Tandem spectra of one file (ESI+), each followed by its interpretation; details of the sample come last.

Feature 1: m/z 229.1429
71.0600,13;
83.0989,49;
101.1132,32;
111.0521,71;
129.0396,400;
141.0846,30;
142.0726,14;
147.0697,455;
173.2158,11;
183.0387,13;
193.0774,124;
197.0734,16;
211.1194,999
Composition C12H21O4+; not identified further. A better scan would help confirm this. Much of the strong signal is not assigned to this ion. Eluted at 429 s.

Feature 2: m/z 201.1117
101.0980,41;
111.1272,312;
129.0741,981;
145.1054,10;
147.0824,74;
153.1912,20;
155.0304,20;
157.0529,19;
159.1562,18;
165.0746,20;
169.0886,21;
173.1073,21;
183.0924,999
Tentative composition C10H17O4+. A better scan would help confirm this. Much of the strong signal is not assigned to this ion. Eluted at 429 s.

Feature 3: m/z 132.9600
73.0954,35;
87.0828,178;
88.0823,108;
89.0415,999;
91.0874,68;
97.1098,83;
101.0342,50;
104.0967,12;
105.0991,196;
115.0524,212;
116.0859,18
Reads as inorganic or metal-containing ion. A better scan would help confirm this. (p = 0.78). Eluted at 438 s.

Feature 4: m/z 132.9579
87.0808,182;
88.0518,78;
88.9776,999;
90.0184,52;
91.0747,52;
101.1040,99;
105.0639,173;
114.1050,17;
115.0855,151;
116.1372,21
Reads as inorganic or metal-containing ion. A better scan would help confirm this. (p = 0.70). Eluted at 443 s.

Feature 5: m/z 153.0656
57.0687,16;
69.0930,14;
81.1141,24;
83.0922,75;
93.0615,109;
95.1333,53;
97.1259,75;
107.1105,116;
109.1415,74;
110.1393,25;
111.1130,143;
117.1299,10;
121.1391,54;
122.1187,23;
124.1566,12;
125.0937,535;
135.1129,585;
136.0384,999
Tentative composition C7H9N2O2+. A better scan would help confirm this. Much of the strong signal is not assigned to this ion. Eluted at 454 s.

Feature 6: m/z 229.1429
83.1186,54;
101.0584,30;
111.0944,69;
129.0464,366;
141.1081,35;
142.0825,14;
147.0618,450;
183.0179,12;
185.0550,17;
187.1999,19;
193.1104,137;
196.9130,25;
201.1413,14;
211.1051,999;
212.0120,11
Composition C12H21O4+; not identified further. A better scan would help confirm this. Much of the strong signal is not assigned to this ion. Eluted at 456 s.

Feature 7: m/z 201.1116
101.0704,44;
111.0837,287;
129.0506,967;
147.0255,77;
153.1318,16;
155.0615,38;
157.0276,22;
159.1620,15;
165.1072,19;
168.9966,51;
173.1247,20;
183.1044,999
Tentative composition C10H17O4+. A better scan would help confirm this. Much of the strong signal is not assigned to this ion. Eluted at 456 s.

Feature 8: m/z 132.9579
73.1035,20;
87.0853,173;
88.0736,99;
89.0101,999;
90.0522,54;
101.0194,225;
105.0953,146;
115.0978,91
Reads as inorganic or metal-containing ion. A better scan would help confirm this. (p = 0.66). Eluted at 467 s.

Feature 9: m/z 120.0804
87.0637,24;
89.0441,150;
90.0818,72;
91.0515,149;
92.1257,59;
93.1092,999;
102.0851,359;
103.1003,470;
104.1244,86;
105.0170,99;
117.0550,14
Tentative composition C8H10N+. A better scan would help confirm this. Much of the strong signal is not assigned to this ion. Eluted at 472 s.

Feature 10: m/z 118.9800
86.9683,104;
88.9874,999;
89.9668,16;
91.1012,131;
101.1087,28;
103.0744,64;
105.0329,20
Reads as inorganic or metal-containing ion. A better scan would help confirm this. (p = 0.78). Eluted at 496 s.

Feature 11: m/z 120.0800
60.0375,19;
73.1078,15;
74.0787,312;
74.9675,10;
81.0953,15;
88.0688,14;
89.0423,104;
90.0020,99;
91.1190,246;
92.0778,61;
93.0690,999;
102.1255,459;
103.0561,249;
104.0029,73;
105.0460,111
Tentative composition C8H10N+. A better scan would help confirm this. Eluted at 497 s.

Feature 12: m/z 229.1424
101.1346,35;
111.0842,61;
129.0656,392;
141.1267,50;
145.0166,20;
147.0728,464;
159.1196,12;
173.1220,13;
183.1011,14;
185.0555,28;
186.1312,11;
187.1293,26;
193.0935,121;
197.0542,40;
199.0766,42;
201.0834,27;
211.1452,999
Tentative composition C12H21O4+. A better scan would help confirm this. Much of the strong signal is not assigned to this ion. Eluted at 508 s.

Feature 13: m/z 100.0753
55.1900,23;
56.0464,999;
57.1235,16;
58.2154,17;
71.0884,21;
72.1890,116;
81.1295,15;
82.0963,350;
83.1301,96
Tentative composition C5H10NO+. Much of the strong signal is not assigned to this ion. Eluted at 513 s.

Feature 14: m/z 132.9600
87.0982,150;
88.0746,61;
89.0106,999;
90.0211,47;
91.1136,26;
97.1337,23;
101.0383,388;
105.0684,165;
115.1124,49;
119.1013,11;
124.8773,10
Reads as inorganic or metal-containing ion. A better scan would help confirm this. (p = 0.78). Eluted at 515 s.

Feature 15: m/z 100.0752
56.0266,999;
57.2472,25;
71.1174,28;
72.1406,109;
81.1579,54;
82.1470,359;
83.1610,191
Composition C5H10NO+; not identified further. A better scan would help confirm this. (p = 0.95). Eluted at 520 s.

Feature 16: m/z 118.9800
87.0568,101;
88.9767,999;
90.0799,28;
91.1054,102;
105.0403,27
Reads as inorganic or metal-containing ion. A better scan would help confirm this. (p = 0.78). Eluted at 522 s.

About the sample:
Source: Homo sapiens
Mass spectrometer: LTQ Orbitrap Velos (Thermo Scientific)
Material: maternal plasma
Dataset: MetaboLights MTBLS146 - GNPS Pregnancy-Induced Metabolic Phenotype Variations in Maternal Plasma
Tags: Homo sapiens
